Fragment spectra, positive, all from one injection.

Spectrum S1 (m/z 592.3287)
{"mz_values": [79.054, 83.086, 97.101, 107.085, 109.101, 111.080, 125.060, 125.096, 143.070, 153.091, 157.086, 171.101, 175.096, 189.112, 199.096, 213.112, 227.128, 245.138, 369.190, 383.206, 387.201, 397.222, 399.237, 401.217, 415.232, 521.274, 539.284, 557.293], "intensity_values": [4, 13, 23, 8, 5, 6, 7, 39, 16, 9, 5, 10, 8, 38, 13, 16, 100, 16, 10, 6, 24, 12, 9, 6, 12, 5, 13, 9], "ann": ["C6H7+", "C6H11+", "C7H13+", "C8H11+", "C8H13+", "C7H11O+", "C7H9O2+", "", "C7H11O3+", "C9H13O2+", "C8H13O3+", "C9H15O3+", "C8H15O4+", "C9H17O4+", "C10H15O4+", "C11H17O4+", "C12H19O4+", "C12H21O5+", "C19H29O7+", "C20H31O7+", "C19H31O8+", "C21H33O7+", "C21H35O7+", "C20H33O8+", "C21H35O8+", "C28H41O9+ loss of H9NO3", "C28H43O10+ loss of 2 H2O + NH3", "C28H45O11+ loss of H2O + NH3"]}
Annotation: Ion formula probably C28H50NO12+. Elutes at 4.9 min.

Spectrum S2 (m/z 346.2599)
{"mz_values": [81.070, 91.054, 95.085, 109.101, 119.085, 125.096, 226.217, 293.210], "intensity_values": [7, 12, 5, 7, 100, 5, 17, 8], "ann": ["C6H9+", "C7H7+", "C7H11+", "C8H13+", "C9H11+", "", "C14H28NO+", "C18H29O3+ loss of 2 H2O + NH3"]}
Annotation: Likely formula C18H32O5 ([M+NH4]+, ion C18H36NO5+). This scan alone may not settle the call. Confidence 0.83. Elutes at 4.9 min.

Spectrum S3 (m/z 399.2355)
{"mz_values": [79.054, 81.070, 83.086, 91.054, 93.070, 95.085, 97.101, 105.070, 107.085, 109.101, 111.080, 119.085, 123.080, 125.096, 135.080, 137.096, 145.101, 147.116, 153.091, 155.107, 163.112, 171.102, 173.118, 189.112, 193.122, 227.128, 307.190, 399.236], "intensity_values": [14, 22, 32, 9, 14, 34, 69, 8, 28, 100, 14, 16, 7, 77, 10, 12, 8, 7, 9, 12, 7, 11, 15, 43, 7, 23, 12, 57], "ann": ["C6H7+", "C6H9+", "C6H11+", "C7H7+", "C7H9+", "C7H11+", "C7H13+", "C8H9+", "C8H11+", "C8H13+", "C7H11O+", "C9H11+", "C8H11O+", "", "", "C9H13O+", "C11H13+", "C11H15+", "C9H13O2+", "C9H15O2+", "C11H15O+", "C9H15O3+", "C9H17O3+", "C9H17O4+", "C12H17O2+", "C12H19O4+", "C18H27O4+ loss of C3H8O3", "C21H35O7+ (precursor)"]}
Annotation: Likely formula C21H34O7 ([M+H]+, ion C21H35O7+). Confidence 0.72. Elutes at 4.9 min.

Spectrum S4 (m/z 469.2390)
{"mz_values": [79.054, 81.070, 83.086, 93.070, 95.085, 97.101, 107.086, 109.101, 111.080, 121.101, 123.080, 125.096, 133.101, 135.080, 151.111, 153.091, 157.085, 175.096, 189.112, 197.079, 225.109, 231.121, 239.125, 253.104, 267.120, 281.135, 295.151, 469.239], "intensity_values": [1, 2, 4, 1, 3, 4, 3, 2, 2, 1, 1, 6, 1, 1, 1, 1, 2, 2, 3, 4, 5, 1, 10, 2, 2, 2, 12, 100], "ann": ["C6H7+", "C6H9+", "C6H11+", "C7H9+", "C7H11+", "C7H13+", "C8H11+", "C8H13+", "C7H11O+", "C9H13+", "C8H11O+", "", "C10H13+", "", "C10H15O+", "C9H13O2+", "C8H13O3+", "C8H15O4+", "C9H17O4+", "C8H14NaO4+", "C10H18NaO4+", "C9H20NaO5+", "C11H20NaO4+", "C11H18NaO5+", "C12H20NaO5+", "C13H22NaO5+", "C14H24NaO5+", "C22H38NaO9+ (precursor)"]}
Annotation: Likely formula C22H38O9 ([M+Na]+, ion C22H38NaO9+). Confidence 0.82. Elutes at 4.9 min.

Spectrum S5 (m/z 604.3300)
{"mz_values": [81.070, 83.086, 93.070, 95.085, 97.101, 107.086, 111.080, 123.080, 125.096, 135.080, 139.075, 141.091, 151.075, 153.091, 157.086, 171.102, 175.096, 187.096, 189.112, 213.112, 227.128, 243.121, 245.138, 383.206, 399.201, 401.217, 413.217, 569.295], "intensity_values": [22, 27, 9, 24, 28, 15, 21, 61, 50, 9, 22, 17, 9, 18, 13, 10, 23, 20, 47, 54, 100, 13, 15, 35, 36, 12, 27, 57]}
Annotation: Mass differences fit H2O + NH3 to 569.295. Low-mass fragments fit 171.102 C9H15O3+, 157.086 C8H13O3+, 141.091 C8H13O2+, 123.080 C8H11O+, 111.080 C7H11O+, 107.086 C8H11+, 97.101 C7H13+, 95.085 C7H11+, 93.070 C7H9+, 83.086 C6H11+, 81.070 C6H9+. Candidate ion formulas, none certain: C29H50NO12+, score 0.16. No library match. Elutes at 4.9 min.

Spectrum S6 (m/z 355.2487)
{"mz_values": [79.054, 81.070, 83.086, 91.054, 93.070, 95.049, 95.085, 97.101, 99.080, 107.085, 109.101, 111.080, 112.076, 119.085, 121.101, 125.096, 137.096, 139.075, 147.117, 149.096, 151.112, 155.107, 157.086, 175.097, 189.112, 263.200, 281.211, 355.248], "intensity_values": [14, 15, 36, 9, 20, 12, 34, 23, 21, 15, 20, 20, 8, 11, 9, 26, 17, 15, 7, 7, 44, 15, 10, 16, 12, 80, 100, 17], "ann": ["C6H7+", "C6H9+", "C6H11+", "C7H7+", "C7H9+", "C6H7O+", "C7H11+", "C7H13+", "C6H11O+", "C8H11+", "C8H13+", "C7H11O+", "", "C9H11+", "C9H13+", "", "C9H13O+", "C8H11O2+", "C11H15+", "C10H13O+", "C10H15O+", "C9H15O2+", "C8H13O3+", "C8H15O4+", "C9H17O4+", "C17H27O2+ loss of C3H8O3", "C17H29O3+ loss of C3H6O2", "C20H35O5+ (precursor)"]}
Annotation: Likely formula C20H34O5 ([M+H]+, ion C20H35O5+). Confidence 0.81. Elutes at 4.9 min.

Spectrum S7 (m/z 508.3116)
{"mz_values": [79.054, 81.070, 83.086, 93.070, 95.085, 97.101, 107.086, 109.101, 111.081, 119.086, 125.096, 135.080, 137.096, 153.091, 155.107, 171.102, 171.138, 173.117, 189.112, 217.144, 227.127, 229.144, 273.169, 275.149, 399.237, 427.232, 455.264, 473.274], "intensity_values": [13, 8, 18, 10, 11, 49, 27, 77, 7, 10, 97, 22, 6, 24, 46, 19, 8, 76, 40, 48, 56, 19, 53, 62, 10, 12, 7, 100], "ann": ["C6H7+", "C6H9+", "C6H11+", "C7H9+", "C7H11+", "C7H13+", "C8H11+", "C8H13+", "C7H11O+", "C9H11+", "", "", "C9H13O+", "C9H13O2+", "C9H15O2+", "C9H15O3+", "C10H19O2+", "C9H17O3+", "C9H17O4+", "C11H21O4+", "C12H19O4+", "C12H21O4+", "C14H25O5+", "C13H23O6+", "C21H35O7+", "C22H35O8+ loss of C2H11NO2", "C24H39O8+ loss of 2 H2O + NH3", "C24H41O9+ loss of H2O + NH3"]}
Annotation: Likely formula C24H42O10 ([M+NH4]+, ion C24H46NO10+). Confidence 0.86. Elutes at 4.9 min.

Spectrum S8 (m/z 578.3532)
{"mz_values": [79.054, 83.086, 93.070, 97.101, 107.086, 111.080, 125.096, 129.091, 135.080, 139.075, 143.106, 153.091, 157.086, 171.102, 175.096, 189.112, 213.112, 227.128, 231.123, 245.138, 355.212, 369.228, 373.222, 387.238, 401.216, 415.233, 525.305, 543.316], "intensity_values": [9, 64, 9, 64, 20, 38, 99, 19, 11, 13, 13, 15, 26, 26, 42, 91, 45, 100, 10, 37, 39, 23, 42, 24, 24, 19, 39, 30], "ann": ["C6H7+", "C6H11+", "C7H9+", "C7H13+", "C8H11+", "C7H11O+", "", "C7H13O2+", "", "C8H11O2+", "C8H15O2+", "C9H13O2+", "C8H13O3+", "C9H15O3+", "C8H15O4+", "C9H17O4+", "C11H17O4+", "C12H19O4+", "C11H19O5+", "C12H21O5+", "C19H31O6+", "C20H33O6+", "C19H33O7+", "C20H35O7+", "C20H33O8+", "C21H35O8+", "C28H45O9+ loss of 2 H2O + NH3", "C28H47O10+ loss of H2O + NH3"]}
Annotation: Ion formula probably C28H52NO11+. Elutes at 4.9 min.

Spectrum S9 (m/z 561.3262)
{"mz_values": [79.054, 81.070, 83.086, 93.070, 95.085, 97.101, 107.085, 111.080, 125.096, 129.091, 135.081, 139.075, 143.106, 153.091, 157.086, 171.102, 175.097, 189.112, 213.112, 227.128, 245.138, 355.212, 369.226, 373.221, 387.238, 401.216, 525.305, 543.315], "intensity_values": [15, 10, 61, 10, 10, 58, 21, 32, 100, 13, 11, 15, 7, 13, 20, 17, 31, 70, 38, 65, 23, 28, 17, 25, 15, 17, 23, 16], "ann": ["C6H7+", "C6H9+", "C6H11+", "C7H9+", "C7H11+", "C7H13+", "C8H11+", "C7H11O+", "", "C7H13O2+", "", "C8H11O2+", "C8H15O2+", "C9H13O2+", "C8H13O3+", "C9H15O3+", "C8H15O4+", "C9H17O4+", "C11H17O4+", "C12H19O4+", "C12H21O5+", "C19H31O6+", "C20H33O6+", "C19H33O7+", "C20H35O7+", "C20H33O8+", "C28H45O9+ loss of 2 H2O", "C28H47O10+ loss of H2O"]}
Annotation: Ion formula probably C28H49O11+. Elutes at 5.0 min.

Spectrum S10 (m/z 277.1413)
{"mz_values": [79.054, 81.070, 85.065, 91.054, 93.070, 95.049, 95.085, 105.070, 107.086, 109.065, 109.101, 111.081, 119.085, 121.101, 123.080, 133.101, 135.117, 137.096, 145.101, 147.117, 149.096, 149.132, 151.112, 159.117, 161.132, 163.112, 259.206, 277.141], "intensity_values": [8, 12, 4, 4, 17, 4, 10, 7, 12, 4, 7, 5, 8, 9, 4, 7, 8, 5, 5, 5, 4, 6, 5, 4, 4, 5, 4, 100], "ann": ["C6H7+", "C6H9+", "C5H9O+", "C7H7+", "C7H9+", "C6H7O+", "C7H11+", "C8H9+", "C8H11+", "C7H9O+", "C8H13+", "C7H11O+", "C9H11+", "C9H13+", "C8H11O+", "C10H13+", "C10H15+", "C9H13O+", "C11H13+", "C11H15+", "C10H13O+", "C11H17+", "C10H15O+", "C12H15+", "C12H17+", "C11H15O+", "", "C14H22NaO4+ (precursor)"]}
Annotation: Likely formula C14H22O4 ([M+Na]+, ion C14H22NaO4+). This scan alone may not settle the call. Confidence 0.92. Elutes at 5.0 min.

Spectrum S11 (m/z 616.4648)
{"mz_values": [79.054, 81.070, 83.086, 95.086, 97.101, 99.080, 105.070, 107.085, 109.101, 115.075, 117.091, 123.080, 125.096, 141.091, 149.096, 151.075, 153.091, 169.085, 175.133, 187.096, 189.112, 227.127, 233.175, 243.123, 395.206, 411.200, 413.217, 581.297], "intensity_values": [8, 23, 7, 18, 18, 8, 10, 11, 11, 21, 100, 65, 33, 18, 8, 11, 10, 8, 31, 18, 19, 37, 13, 13, 11, 17, 24, 11], "ann": ["C6H7+", "C6H9+", "C6H11+", "C7H11+", "C7H13+", "C6H11O+", "C8H9+", "C8H11+", "C8H13+", "C6H11O2+", "C6H13O2+", "C8H11O+", "", "C8H13O2+", "C10H13O+", "C9H11O2+", "C9H13O2+", "C9H13O3+", "C9H19O3+", "C9H15O4+", "C9H17O4+", "C12H19O4+", "C12H25O4+", "C12H19O5+", "", "", "", ""]}
Annotation: [M+NH4]+ of C30H62O11; best candidate, uncertain: PPG (10), CC(O)COC(C)COC(C)COC(C)COC(C)COC(C)COC(C)COC(C)COC(C)COC(C)CO. Confidence 0.66. Elutes at 5.0 min.
Structure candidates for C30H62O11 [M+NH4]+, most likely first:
  PPG (10), CC(O)COC(C)COC(C)COC(C)COC(C)COC(C)COC(C)COC(C)COC(C)COC(C)CO (66%)
  CC(O)COC(C)COC(C)COC(C)COC(C)COCC(C)OCC(C)OCC(C)OCC(C)OCC(C)O (7%)
  something else (27%)

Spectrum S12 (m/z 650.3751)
{"mz_values": [79.054, 81.070, 83.086, 93.070, 97.101, 107.086, 109.101, 119.085, 125.096, 135.080, 153.091, 155.106, 171.101, 173.117, 189.112, 227.128, 229.144, 245.138, 381.228, 397.222, 399.237, 415.233, 427.232, 445.244, 551.322, 569.333, 615.333], "intensity_values": [5, 6, 11, 5, 40, 11, 24, 4, 58, 7, 10, 12, 21, 20, 62, 100, 6, 17, 8, 21, 21, 19, 24, 27, 6, 14, 8], "ann": ["C6H7+", "C6H9+", "C6H11+", "C7H9+", "C7H13+", "C8H11+", "C8H13+", "C9H11+", "", "", "C9H13O2+", "C9H15O2+", "C9H15O3+", "C9H17O3+", "C9H17O4+", "C12H19O4+", "C12H21O4+", "C12H21O5+", "C21H33O6+", "C21H33O7+", "C21H35O7+", "C21H35O8+", "C22H35O8+", "C22H37O9+", "C30H47O9+ loss of CH9NO4", "C30H49O10+ loss of CH7NO3", ""]}
Annotation: Ion formula probably C31H56NO13+. Elutes at 5.0 min.

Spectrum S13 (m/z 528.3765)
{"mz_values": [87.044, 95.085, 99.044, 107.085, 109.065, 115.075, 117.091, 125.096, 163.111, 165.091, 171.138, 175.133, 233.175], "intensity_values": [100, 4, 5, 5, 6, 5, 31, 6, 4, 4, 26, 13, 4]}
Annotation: Low-mass fragments fit 117.091 C6H13O2+, 109.065 C7H9O+, 99.044 C5H7O2+, 87.044 C4H7O2+. Candidate ion formulas, none certain: C25H54NO10+, score 0.11. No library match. Elutes at 5.0 min.

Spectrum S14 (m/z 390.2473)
{"mz_values": [81.070, 83.085, 91.054, 93.070, 95.085, 97.065, 97.101, 109.064, 111.080, 121.065, 121.101, 123.080, 125.096, 127.076, 135.080, 139.075, 151.077, 157.086, 167.070, 170.839, 175.096, 181.085, 187.133, 189.112, 267.158, 355.212], "intensity_values": [8, 5, 7, 8, 12, 23, 10, 6, 42, 7, 5, 10, 10, 6, 7, 34, 4, 100, 15, 5, 5, 5, 8, 7, 5, 14], "ann": ["C6H9+", "C6H11+", "C7H7+", "C7H9+", "C7H11+", "C6H9O+", "C7H13+", "C7H9O+", "C7H11O+", "C8H9O+", "C9H13+", "C8H11O+", "", "C7H11O2+", "", "C8H11O2+", "", "C8H13O3+", "C9H11O3+", "", "C8H15O4+", "C10H13O3+", "C10H19O3+", "C9H17O4+", "", "C19H31O6+ loss of H2O + NH3"]}
Annotation: Ion formula probably C19H36NO7+. Another ion of the same compound would help confirm this. Confidence 0.51. Elutes at 5.0 min.

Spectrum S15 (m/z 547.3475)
{"mz_values": [79.054, 81.070, 83.049, 83.086, 93.070, 97.101, 107.085, 125.096, 135.080, 143.107, 153.091, 171.101, 189.112, 199.133, 217.143, 227.128, 245.138, 267.196, 359.242, 369.227, 387.237, 511.326, 529.336, 547.354], "intensity_values": [16, 12, 4, 20, 5, 69, 25, 100, 6, 17, 14, 12, 60, 8, 14, 18, 15, 5, 16, 22, 36, 9, 12, 11], "ann": ["C6H7+", "C6H9+", "C5H7O+", "C6H11+", "C7H9+", "C7H13+", "C8H11+", "", "", "C8H15O2+", "C9H13O2+", "C9H15O3+", "C9H17O4+", "C11H19O3+", "C11H21O4+", "C12H19O4+", "C12H21O5+", "C16H27O3+", "C19H35O6+", "C20H33O6+", "C20H35O7+", "C28H47O8+ loss of 2 H2O", "C28H49O9+ loss of H2O", "C28H51O10+ (precursor)"]}
Annotation: Likely formula C28H50O10 ([M+H]+, ion C28H51O10+). Confidence 0.84. Elutes at 5.0 min.

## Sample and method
Study organism: Homo sapiens
Mass spectrometer: Q Exactive
Setting: house
Extract: ethanol
Material: surface swab
Study: Homechem LCMS data
MassIVE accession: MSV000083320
